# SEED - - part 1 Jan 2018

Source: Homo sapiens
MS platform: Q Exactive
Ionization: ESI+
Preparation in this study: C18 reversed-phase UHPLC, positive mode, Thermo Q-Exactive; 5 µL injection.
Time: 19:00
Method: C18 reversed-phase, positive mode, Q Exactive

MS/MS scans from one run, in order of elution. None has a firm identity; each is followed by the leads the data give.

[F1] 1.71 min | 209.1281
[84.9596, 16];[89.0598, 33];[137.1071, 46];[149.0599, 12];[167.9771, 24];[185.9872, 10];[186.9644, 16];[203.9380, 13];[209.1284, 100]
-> Best ion formula, uncertain: C11H17N2O2+. (p = 0.82).
Peak formulas, by exact mass: 137.1071 C8H13N2+ (loss of C3H4O2); 149.0599 C9H9O2+ (loss of C2H8N2); 209.1284 C11H17N2O2+ (precursor)

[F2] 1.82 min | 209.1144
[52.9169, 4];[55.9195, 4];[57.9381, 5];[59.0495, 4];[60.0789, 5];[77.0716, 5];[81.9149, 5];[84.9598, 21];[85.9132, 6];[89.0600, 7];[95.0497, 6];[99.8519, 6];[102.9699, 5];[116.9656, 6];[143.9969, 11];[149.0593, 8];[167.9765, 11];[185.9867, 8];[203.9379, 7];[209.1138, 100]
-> Best ion formula, uncertain: C10H18NaO3+. The call may need more than this one scan.

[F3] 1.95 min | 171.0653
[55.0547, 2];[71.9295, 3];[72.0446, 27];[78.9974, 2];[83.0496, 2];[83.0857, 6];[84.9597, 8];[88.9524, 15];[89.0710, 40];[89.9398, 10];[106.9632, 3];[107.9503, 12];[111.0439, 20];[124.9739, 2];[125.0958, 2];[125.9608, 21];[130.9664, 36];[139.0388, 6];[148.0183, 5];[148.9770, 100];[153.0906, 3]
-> Best ion formula, uncertain: C8H11O4+. Much of the strong signal is not assigned to this ion.

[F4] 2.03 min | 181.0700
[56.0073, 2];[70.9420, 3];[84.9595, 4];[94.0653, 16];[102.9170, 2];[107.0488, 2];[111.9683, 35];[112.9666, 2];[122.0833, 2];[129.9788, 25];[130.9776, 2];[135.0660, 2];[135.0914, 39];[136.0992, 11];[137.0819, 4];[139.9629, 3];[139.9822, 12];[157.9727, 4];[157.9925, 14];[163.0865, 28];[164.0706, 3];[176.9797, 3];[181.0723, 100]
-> No annotation.

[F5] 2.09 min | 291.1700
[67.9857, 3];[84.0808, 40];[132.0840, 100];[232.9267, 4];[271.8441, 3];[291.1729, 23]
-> Best ion formula, uncertain: C16H23N2O3+. Much of the strong signal is not assigned to this ion.

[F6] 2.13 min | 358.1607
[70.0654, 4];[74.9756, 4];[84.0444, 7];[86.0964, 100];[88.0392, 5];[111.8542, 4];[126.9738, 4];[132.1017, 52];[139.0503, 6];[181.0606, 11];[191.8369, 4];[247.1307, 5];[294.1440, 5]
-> C15H24N3O7+; most likely C15H23N3O7 as [M+H]+. No structure assigned. (p = 0.90).
Peak formulas, by exact mass: 70.0654 C4H8N+; 84.0444 C4H6NO+; 86.0964 C5H12N+; 88.0392 C3H6NO2+; 132.1017 C6H14NO2+; 139.0503 C6H7N2O2+; 181.0606 C8H9N2O3+; 294.1440 C14H20N3O4+ (loss of CH2O2 + H2O)
Chance of each structure for C15H23N3O7 [M+H]+: CCC(C)C(NC(=O)C(CC(=O)O)NC(=O)C1CCC(=O)N1)C(=O)O (in silico) 14%; something else 86%

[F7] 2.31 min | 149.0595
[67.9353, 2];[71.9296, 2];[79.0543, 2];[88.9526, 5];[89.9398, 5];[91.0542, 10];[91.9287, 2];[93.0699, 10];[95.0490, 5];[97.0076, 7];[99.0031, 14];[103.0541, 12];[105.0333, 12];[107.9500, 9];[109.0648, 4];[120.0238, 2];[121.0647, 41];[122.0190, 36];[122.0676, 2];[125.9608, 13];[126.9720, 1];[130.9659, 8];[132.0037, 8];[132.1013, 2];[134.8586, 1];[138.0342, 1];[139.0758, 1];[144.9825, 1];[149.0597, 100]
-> Composition C9H9O2+; not identified further.

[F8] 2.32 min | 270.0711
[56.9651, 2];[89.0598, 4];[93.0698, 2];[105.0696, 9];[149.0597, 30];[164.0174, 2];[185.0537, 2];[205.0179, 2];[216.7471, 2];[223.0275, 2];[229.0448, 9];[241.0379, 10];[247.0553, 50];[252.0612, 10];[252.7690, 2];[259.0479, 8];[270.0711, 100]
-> Neutral losses: H2O to 252.0612. Small ions: 89.0598 C4H9O2+.

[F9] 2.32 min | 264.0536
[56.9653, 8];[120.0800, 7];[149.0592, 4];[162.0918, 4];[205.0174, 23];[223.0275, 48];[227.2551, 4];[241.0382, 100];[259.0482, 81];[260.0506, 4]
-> Likely metal adduct ion. (p = 0.74)

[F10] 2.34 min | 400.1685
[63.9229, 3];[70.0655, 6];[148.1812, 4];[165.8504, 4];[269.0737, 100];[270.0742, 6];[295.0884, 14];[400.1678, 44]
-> Tentatively 7-Hydroxy Quetiapine, OCCOCCN1CCN(C2=Nc3ccc(O)cc3Sc3ccccc32)CC1 (C21H25N3O3S, [M+H]+). Class: Benzothiazepines. (p = 0.65).
Peak formulas, by exact mass: 70.0655 C4H8N+; 269.0737 C15H13N2OS+; 295.0884 C17H15N2OS+; 400.1678 C21H26N3O3S+ (precursor)
Chance of each structure for C21H25N3O3S [M+H]+: 7-Hydroxy Quetiapine, OCCOCCN1CCN(C2=Nc3ccc(O)cc3Sc3ccccc32)CC1 65%; Quetiapine Sulfoxide, [O-][S+]1c2ccccc2N=C(N2CCN(CCOCCO)CC2)c2ccccc21 6%; OCCOCCN1CCN(C2=Nc3cc(O)ccc3Sc3ccccc32)CC1 4%; something else 25%

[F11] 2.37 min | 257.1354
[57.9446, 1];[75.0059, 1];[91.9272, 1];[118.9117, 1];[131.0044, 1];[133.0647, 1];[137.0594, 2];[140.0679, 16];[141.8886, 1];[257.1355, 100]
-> Best ion formula, uncertain: C11H22NaO5+. Another ion of the same compound would help confirm this.

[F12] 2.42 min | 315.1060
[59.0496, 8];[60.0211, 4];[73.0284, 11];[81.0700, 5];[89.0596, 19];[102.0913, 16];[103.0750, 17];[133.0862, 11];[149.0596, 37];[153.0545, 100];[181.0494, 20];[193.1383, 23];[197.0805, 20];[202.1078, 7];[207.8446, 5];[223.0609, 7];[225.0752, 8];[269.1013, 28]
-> Neutral losses: CH2O2 to 269.1013, C6H10O5 to 153.0545. Small ions: 133.0862 C6H13O3+, 89.0596 C4H9O2+, 81.0700 C6H9+, 73.0284 C3H5O2+, 59.0496 C3H7O+. Often a marker: 89.0596 (polyethylene glycol unit); isomers are possible.

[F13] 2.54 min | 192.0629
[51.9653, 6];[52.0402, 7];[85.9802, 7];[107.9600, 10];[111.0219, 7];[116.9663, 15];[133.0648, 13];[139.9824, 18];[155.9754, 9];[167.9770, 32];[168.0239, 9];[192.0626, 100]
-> Composition C8H11NNaO3+; not identified further. Another ion of the same compound would help confirm this.

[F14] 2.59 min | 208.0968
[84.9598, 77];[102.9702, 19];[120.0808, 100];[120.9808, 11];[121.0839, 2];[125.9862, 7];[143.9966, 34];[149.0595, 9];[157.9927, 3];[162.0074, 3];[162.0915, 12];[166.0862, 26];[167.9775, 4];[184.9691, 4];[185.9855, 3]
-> [M+H]+ of C11H13NO3: N-acetylphenylalanine, CC(=O)NC(Cc1ccccc1)C(=O)O. Much of the strong signal is not assigned to this ion.

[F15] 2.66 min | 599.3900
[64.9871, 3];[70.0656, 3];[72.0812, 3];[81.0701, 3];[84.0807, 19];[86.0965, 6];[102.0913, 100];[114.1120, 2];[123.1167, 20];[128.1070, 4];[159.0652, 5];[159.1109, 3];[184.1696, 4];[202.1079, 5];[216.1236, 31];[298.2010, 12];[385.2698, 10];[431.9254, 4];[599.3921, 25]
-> Small ions: 123.1167 C9H15+, 102.0913 C5H12NO+, 86.0965 C5H12N+, 84.0807 C5H10N+. Often a marker: 84.0807 (lysine or pipecolate immonium); isomers are possible. Formula candidates: C31H55N2O9+ 0.29.

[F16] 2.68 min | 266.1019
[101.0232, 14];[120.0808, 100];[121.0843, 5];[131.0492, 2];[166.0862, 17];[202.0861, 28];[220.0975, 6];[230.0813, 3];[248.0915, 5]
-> Likely N-succinyl-phenylalanine, O=C(O)CCC(=O)NC(Cc1ccccc1)C(=O)O (C13H15NO5, [M+H]+). (p = 0.74).
Peak formulas, by exact mass: 101.0232 C4H5O3+ (piece *C(=O)CCC(=O)O); 120.0808 C8H10N+ phenylalanine immonium; 166.0862 C9H12NO2+ (piece *NC(Cc1ccccc1)C(=O)O); 202.0861 C12H12NO2+ (loss of CH2O2 + H2O); 220.0975 C12H14NO3+ (loss of CH2O2); 248.0915 C13H14NO4+ (loss of H2O)
Chance of each structure for C13H15NO5 [M+H]+: N-succinyl-phenylalanine, O=C(O)CCC(=O)NC(Cc1ccccc1)C(=O)O 74%; something else 26%
